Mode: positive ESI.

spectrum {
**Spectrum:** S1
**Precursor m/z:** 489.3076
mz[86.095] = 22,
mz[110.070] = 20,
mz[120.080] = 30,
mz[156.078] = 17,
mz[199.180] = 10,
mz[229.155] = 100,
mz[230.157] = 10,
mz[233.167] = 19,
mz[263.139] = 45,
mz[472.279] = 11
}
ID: Losses from the precursor: NH3 to 472.279. Likely formula C26H40N4O5 ([M+H]+, ion C26H41N4O5+). This scan alone may not settle the call. Retention time: 264 s.

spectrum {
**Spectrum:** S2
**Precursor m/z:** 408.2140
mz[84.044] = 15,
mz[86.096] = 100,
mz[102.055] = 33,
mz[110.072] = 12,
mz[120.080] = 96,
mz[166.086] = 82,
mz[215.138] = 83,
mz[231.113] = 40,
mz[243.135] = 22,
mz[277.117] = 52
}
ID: Assigned ions: 215.138 C10H19N2O3+, 120.080 C8H10N+, 86.096 C5H12N+. Likely formula C20H29N3O6 ([M+H]+, ion C20H30N3O6+). Retention time: 243 s.
Chance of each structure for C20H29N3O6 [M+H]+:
  Ile-Glu-Phe, CCC(C)C(N)C(=O)NC(CCC(=O)O)C(=O)NC(Cc1ccccc1)C(=O)O (17%)
  Leu-Glu-Phe, CC(C)CC(N)C(=O)NC(CCC(=O)O)C(=O)NC(Cc1ccccc1)C(=O)O (13%)
  not listed (70%)

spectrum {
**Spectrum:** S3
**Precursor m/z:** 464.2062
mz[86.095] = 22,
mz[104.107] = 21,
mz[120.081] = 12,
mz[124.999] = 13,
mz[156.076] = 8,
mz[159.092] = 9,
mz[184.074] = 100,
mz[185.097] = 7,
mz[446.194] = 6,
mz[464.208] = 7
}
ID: By mass alone: 120.081 C8H10N+, 104.107 C5H14NO+, 86.095 C5H12N+. Often a marker: 104.107 (choline); isomers are possible. Retention time: 259 s.

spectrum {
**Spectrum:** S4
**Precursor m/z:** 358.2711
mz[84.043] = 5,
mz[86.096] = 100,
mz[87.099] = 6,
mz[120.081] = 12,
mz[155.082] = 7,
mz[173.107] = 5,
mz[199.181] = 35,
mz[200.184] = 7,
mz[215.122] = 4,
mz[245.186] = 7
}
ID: Likely formula C18H35N3O4 ([M+H]+, ion C18H36N3O4+). Retention time: 247 s.
Chance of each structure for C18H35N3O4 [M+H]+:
  Leu-leu-leu, CC(C)CC(N)C(=O)NC(CC(C)C)C(=O)NC(CC(C)C)C(=O)O (15%)
  Ile-Ile-Ile, CCC(C)C(N)C(=O)NC(C(=O)NC(C(=O)O)C(C)CC)C(C)CC (4%)
  not listed (81%)

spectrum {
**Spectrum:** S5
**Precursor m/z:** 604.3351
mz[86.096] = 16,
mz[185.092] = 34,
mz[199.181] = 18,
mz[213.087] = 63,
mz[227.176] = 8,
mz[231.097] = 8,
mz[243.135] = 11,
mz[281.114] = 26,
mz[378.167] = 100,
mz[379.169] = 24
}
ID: Fragment formulas: 281.114 C13H17N2O5+, 213.087 C9H13N2O4+, 185.092 C8H13N2O3+, 86.096 C5H12N+. Likely formula C30H45N5O8 ([M+H]+, ion C30H46N5O8+). Retention time: 254 s.

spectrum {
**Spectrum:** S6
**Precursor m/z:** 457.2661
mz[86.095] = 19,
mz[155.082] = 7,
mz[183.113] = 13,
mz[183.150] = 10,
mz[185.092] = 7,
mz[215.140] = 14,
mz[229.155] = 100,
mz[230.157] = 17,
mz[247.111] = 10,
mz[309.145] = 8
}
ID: Tentative composition C21H37N4O7+. This ion alone may not settle the call. Retention time: 230 s.

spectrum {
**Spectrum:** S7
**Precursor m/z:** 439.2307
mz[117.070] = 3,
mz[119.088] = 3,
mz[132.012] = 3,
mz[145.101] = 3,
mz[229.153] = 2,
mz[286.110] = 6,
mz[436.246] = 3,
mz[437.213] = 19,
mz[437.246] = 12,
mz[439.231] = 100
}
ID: By mass alone: 145.101 C11H13+, 117.070 C9H9+. Retention time: 290 s.

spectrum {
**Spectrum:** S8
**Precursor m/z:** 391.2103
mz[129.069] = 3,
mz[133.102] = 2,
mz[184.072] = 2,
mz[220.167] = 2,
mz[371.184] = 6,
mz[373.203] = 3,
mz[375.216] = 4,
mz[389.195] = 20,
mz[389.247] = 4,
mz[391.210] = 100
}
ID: Tentative composition C20H32NaO6+. This scan alone may not settle the call. Retention time: 297 s.

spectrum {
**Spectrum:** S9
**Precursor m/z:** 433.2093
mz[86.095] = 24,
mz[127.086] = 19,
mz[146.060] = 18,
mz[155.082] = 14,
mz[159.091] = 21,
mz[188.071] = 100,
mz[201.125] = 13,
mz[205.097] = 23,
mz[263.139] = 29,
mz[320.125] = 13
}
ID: Peaks explained: 263.139 C14H19N2O3+, 205.097 C11H13N2O2+, 188.071 C11H10NO2+, 159.091 C10H11N2+, 146.060 C9H8NO+, 127.086 C6H11N2O+. Tentatively CCC(C)C(N)C(=O)NC(CC(=O)O)C(=O)NC(Cc1c[nH]c2ccccc12)C(=O)O or a related isomer (C21H28N4O6, [M+H]+). Class: Polypeptides. Retention time: 246 s.
Chance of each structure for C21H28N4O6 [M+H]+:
  CCC(C)C(N)C(=O)NC(CC(=O)O)C(=O)NC(Cc1c[nH]c2ccccc12)C(=O)O (58%)
  not listed (42%)

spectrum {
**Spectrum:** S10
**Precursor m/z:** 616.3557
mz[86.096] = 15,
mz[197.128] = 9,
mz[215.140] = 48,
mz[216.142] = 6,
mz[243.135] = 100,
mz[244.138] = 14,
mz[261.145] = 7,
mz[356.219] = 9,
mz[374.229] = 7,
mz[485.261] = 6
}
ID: Likely formula C28H49N5O10 ([M+H]+, ion C28H50N5O10+). Retention time: 260 s.

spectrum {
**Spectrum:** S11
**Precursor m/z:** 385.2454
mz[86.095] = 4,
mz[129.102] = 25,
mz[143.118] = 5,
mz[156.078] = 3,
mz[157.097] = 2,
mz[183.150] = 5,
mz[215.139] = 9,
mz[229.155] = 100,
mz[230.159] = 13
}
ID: Composition C18H33N4O5+; not identified further. This scan alone may not settle the call. Retention time: 227 s.

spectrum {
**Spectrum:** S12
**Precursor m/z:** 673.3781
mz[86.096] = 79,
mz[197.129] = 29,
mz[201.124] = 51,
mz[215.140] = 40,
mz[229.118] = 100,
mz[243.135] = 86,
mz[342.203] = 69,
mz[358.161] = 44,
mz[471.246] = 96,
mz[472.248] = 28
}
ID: Likely formula C30H52N6O11 ([M+H]+, ion C30H53N6O11+). This scan alone may not settle the call. Retention time: 250 s.

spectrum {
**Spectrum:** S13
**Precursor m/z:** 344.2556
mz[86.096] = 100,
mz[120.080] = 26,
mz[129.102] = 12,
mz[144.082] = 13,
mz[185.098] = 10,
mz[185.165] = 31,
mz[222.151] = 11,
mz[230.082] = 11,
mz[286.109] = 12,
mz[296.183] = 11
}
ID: Fragment formulas: 185.165 C10H21N2O+, 86.096 C5H12N+. Tentative composition C17H34N3O4+. Retention time: 240 s.

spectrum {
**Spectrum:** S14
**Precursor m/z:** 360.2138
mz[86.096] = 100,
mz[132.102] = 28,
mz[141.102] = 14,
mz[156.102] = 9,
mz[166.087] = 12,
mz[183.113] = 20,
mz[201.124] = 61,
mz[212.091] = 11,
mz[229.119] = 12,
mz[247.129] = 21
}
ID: Peaks explained: 247.129 C10H19N2O5+, 201.124 C9H17N2O3+, 183.113 C9H15N2O2+, 141.102 C7H13N2O+, 132.102 C6H14NO2+, 86.096 C5H12N+. Tentatively Leu-Asp-Ile, CCC(C)C(NC(=O)C(CC(=O)O)NC(=O)C(N)CC(C)C)C(=O)O or a related isomer (C16H29N3O6, [M+H]+). Retention time: 232 s.
Chance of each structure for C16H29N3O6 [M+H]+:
  Ile-Asp-Ile, CCC(C)C(N)C(=O)NC(CC(=O)O)C(=O)NC(C(=O)O)C(C)CC (13%)
  Leu-Asp-Ile, CCC(C)C(NC(=O)C(CC(=O)O)NC(=O)C(N)CC(C)C)C(=O)O (8%)
  Ile-Asp-Leu, CCC(C)C(N)C(=O)NC(CC(=O)O)C(=O)NC(CC(C)C)C(=O)O (6%)
  Leu-Asp-Leu, CC(C)CC(N)C(=O)NC(CC(=O)O)C(=O)NC(CC(C)C)C(=O)O (6%)
  not listed (67%)

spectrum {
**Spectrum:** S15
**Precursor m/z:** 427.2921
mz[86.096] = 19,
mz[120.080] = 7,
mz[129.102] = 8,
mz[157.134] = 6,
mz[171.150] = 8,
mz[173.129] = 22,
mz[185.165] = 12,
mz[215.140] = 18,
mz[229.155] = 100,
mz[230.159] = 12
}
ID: Main product ions: 229.155 C11H21N2O3+, 173.129 C8H17N2O2+, 157.134 C8H17N2O+, 129.102 C6H13N2O+, 120.080 C8H10N+, 86.096 C5H12N+. Likely formula C21H38N4O5 ([M+H]+, ion C21H39N4O5+). Retention time: 238 s.
Chance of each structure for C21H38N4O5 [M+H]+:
  CCC(C)C(NC(=O)C1CCCN1C(=O)C(NC(=O)C(N)C(C)C)C(C)C)C(=O)O (in silico) (7%)
  CC(C)CC(NC(=O)C(N)C(C)C)C(=O)N1CCCC1C(=O)NC(C(=O)O)C(C)C (3%)
  CC(C)CC(NC(=O)C1CCCN1C(=O)C(NC(=O)C(N)C(C)C)C(C)C)C(=O)O (in silico) (3%)
  not listed (87%)

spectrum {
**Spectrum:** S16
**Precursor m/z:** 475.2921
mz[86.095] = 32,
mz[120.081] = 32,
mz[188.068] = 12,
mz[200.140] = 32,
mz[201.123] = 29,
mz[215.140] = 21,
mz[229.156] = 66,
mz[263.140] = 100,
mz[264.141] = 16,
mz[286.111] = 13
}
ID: Fragment formulas: 263.140 C14H19N2O3+, 201.123 C9H17N2O3+, 200.140 C9H18N3O2+, 120.081 C8H10N+. Tentative composition C25H39N4O5+. Retention time: 257 s.

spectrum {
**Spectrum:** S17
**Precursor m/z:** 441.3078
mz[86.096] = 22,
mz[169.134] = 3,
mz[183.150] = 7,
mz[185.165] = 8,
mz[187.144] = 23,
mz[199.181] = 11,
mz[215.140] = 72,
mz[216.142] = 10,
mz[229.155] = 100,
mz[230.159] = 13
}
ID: Main product ions: 215.140 C10H19N2O3+, 187.144 C9H19N2O2+. Likely formula C22H40N4O5 ([M+H]+, ion C22H41N4O5+). Retention time: 242 s.

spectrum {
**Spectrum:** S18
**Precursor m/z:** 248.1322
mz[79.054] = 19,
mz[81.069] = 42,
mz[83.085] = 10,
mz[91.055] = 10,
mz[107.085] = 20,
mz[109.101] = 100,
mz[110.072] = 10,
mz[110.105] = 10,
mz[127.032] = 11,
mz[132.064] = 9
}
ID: Main product ions: 109.101 C8H13+, 107.085 C8H11+, 83.085 C6H11+, 79.054 C6H7+. Tentative composition C11H22NO3S+. Retention time: 233 s.

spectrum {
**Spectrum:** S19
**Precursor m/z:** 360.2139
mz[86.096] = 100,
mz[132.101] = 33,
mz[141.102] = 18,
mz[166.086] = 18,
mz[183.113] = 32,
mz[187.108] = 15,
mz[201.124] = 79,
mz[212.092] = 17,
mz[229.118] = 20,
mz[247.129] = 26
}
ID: Assigned ions: 247.129 C10H19N2O5+, 229.118 C10H17N2O4+, 201.124 C9H17N2O3+, 183.113 C9H15N2O2+, 132.101 C6H14NO2+, 86.096 C5H12N+. Tentatively Leu-Asp-Ile, CCC(C)C(NC(=O)C(CC(=O)O)NC(=O)C(N)CC(C)C)C(=O)O or a related isomer (C16H29N3O6, [M+H]+). Retention time: 234 s.
Chance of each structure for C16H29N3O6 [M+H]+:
  Ile-Asp-Ile, CCC(C)C(N)C(=O)NC(CC(=O)O)C(=O)NC(C(=O)O)C(C)CC (13%)
  Leu-Asp-Ile, CCC(C)C(NC(=O)C(CC(=O)O)NC(=O)C(N)CC(C)C)C(=O)O (8%)
  Ile-Asp-Leu, CCC(C)C(N)C(=O)NC(CC(=O)O)C(=O)NC(CC(C)C)C(=O)O (6%)
  Leu-Asp-Leu, CC(C)CC(N)C(=O)NC(CC(=O)O)C(=O)NC(CC(C)C)C(=O)O (6%)
  not listed (67%)

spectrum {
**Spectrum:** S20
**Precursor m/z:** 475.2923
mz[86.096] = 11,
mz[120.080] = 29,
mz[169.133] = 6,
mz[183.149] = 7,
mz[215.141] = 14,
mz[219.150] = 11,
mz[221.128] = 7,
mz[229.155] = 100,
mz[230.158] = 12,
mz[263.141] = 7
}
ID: Assigned ions: 219.150 C13H19N2O+, 120.080 C8H10N+. Likely formula C25H38N4O5 ([M+H]+, ion C25H39N4O5+). Retention time: 251 s.

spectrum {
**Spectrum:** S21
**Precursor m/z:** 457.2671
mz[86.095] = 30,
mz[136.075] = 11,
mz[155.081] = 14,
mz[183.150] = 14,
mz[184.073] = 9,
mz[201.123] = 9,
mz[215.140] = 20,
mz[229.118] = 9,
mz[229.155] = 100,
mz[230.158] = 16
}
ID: Main product ions: 229.155 C11H21N2O3+, 155.081 C7H11N2O2+, 86.095 C5H12N+. Likely formula C21H36N4O7 ([M+H]+, ion C21H37N4O7+). Retention time: 231 s.

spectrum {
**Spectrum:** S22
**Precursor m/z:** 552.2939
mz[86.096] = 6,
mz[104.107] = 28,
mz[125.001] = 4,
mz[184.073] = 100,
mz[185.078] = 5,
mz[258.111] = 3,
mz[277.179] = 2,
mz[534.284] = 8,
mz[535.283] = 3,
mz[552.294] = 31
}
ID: Candidate ion formulas, none certain: C30H43NNaO7+, score 0.82. If right, neutral C30H43NO7, [M+Na]+. If C30H43NNaO7+: main product ions: 534.284 C30H41NNaO6+, 184.073 C10H11NNaO+, 104.107 C5H14NO+, 86.096 C5H12N+. Retention time: 289 s.

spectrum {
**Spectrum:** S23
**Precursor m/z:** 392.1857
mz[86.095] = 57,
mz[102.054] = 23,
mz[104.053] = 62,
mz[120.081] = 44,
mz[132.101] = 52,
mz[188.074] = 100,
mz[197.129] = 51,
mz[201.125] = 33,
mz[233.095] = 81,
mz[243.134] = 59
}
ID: Main product ions: 233.095 C9H17N2O3S+, 188.074 C8H14NO2S+. Likely formula C16H29N3O6S ([M+H]+, ion C16H30N3O6S+). Retention time: 229 s.

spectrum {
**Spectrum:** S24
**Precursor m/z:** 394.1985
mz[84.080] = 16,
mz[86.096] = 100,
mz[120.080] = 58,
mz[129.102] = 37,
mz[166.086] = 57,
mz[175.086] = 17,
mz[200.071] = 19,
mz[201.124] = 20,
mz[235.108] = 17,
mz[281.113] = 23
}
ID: Fragments: 281.113 C13H17N2O5+, 201.124 C9H17N2O3+, 166.086 C9H12NO2+, 129.102 C6H13N2O+, 120.080 C8H10N+, 86.096 C5H12N+. Likely formula C19H27N3O6 ([M+H]+, ion C19H28N3O6+). Retention time: 237 s.
Chance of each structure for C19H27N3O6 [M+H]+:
  Leu-Asp-Phe, CC(C)CC(N)C(=O)NC(CC(=O)O)C(=O)NC(Cc1ccccc1)C(=O)O (30%)
  Ile-Asp-Phe, CCC(C)C(N)C(=O)NC(CC(=O)O)C(=O)NC(Cc1ccccc1)C(=O)O (4%)
  not listed (66%)

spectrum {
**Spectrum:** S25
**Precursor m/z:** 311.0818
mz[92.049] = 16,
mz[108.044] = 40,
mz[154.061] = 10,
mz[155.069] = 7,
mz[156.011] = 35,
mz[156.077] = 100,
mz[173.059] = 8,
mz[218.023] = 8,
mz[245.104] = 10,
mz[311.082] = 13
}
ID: Main product ions: 156.077 C6H10N3O2+, 156.011 C6H6NO2S+, 108.044 C6H6NO+, 92.049 C6H6N+. [M+H]+ of C12H14N4O4S, probably Sulfadimethoxine, COc1cc(NS(=O)(=O)c2ccc(N)cc2)nc(OC)n1. Class: Benzene and substituted derivatives. Retention time: 286 s.
Chance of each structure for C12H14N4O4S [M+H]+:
  Sulfadimethoxine, COc1cc(NS(=O)(=O)c2ccc(N)cc2)nc(OC)n1 (79%)
  sulphamoprine, COc1cc(OC)nc(NS(=O)(=O)c2ccc(N)cc2)n1 (9%)
  Sulfadoxine, COc1ncnc(NS(=O)(=O)c2ccc(N)cc2)c1OC (5%)
  not listed (7%)

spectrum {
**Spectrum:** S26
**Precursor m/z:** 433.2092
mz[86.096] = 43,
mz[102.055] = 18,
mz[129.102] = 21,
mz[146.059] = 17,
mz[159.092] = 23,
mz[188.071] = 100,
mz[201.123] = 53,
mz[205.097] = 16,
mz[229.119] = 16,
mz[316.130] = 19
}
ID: Peaks explained: 201.123 C9H17N2O3+, 188.071 C11H10NO2+, 159.092 C10H11N2+, 86.096 C5H12N+. Tentatively CCC(C)C(N)C(=O)NC(CC(=O)O)C(=O)NC(Cc1c[nH]c2ccccc12)C(=O)O or a related isomer (C21H28N4O6, [M+H]+). Retention time: 235 s.

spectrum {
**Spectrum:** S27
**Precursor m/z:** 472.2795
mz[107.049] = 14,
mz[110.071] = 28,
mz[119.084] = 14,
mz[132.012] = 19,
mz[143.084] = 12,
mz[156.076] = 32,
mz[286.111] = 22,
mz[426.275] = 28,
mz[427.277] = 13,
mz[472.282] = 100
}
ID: By mass alone: 156.076 C6H10N3O2+, 110.071 C5H8N3+, 107.049 C7H7O+. Often a marker: 110.071 (histidine immonium); isomers are possible. Retention time: 280 s.

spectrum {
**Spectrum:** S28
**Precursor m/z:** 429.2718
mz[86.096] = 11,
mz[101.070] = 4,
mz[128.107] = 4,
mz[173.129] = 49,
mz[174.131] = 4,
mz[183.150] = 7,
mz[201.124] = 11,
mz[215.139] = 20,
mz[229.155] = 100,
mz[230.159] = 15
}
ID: Composition C20H37N4O6+; not identified further. This scan alone may not settle the call. Retention time: 227 s.

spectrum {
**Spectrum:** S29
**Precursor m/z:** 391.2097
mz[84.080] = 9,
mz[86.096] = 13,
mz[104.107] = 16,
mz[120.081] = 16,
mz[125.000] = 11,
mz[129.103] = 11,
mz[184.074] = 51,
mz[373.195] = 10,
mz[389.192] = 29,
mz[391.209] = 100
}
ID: By mass alone: 120.081 C8H10N+, 104.107 C5H14NO+, 86.096 C5H12N+. Often a marker: 120.081 (phenylalanine immonium), 104.107 (choline); isomers are possible. Retention time: 282 s.

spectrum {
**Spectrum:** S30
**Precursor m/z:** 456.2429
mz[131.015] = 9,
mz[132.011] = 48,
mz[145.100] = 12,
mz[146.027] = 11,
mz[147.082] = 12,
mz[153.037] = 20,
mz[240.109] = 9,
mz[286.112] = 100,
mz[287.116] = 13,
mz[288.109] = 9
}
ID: Peaks explained: 153.037 C8H9OS+, 146.027 C5H8NO2S+, 145.100 C11H13+, 132.011 C4H6NO2S+. Tentative composition C23H38NO6S+. Retention time: 273 s.

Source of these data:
Source: Kyphosus vaigiensis
Instrument: maXis
Preparation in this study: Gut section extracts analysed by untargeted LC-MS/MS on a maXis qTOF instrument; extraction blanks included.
Setting: farmed
Treatment: Gracilaria diet
Material: gut (foregut or midgut)
Project: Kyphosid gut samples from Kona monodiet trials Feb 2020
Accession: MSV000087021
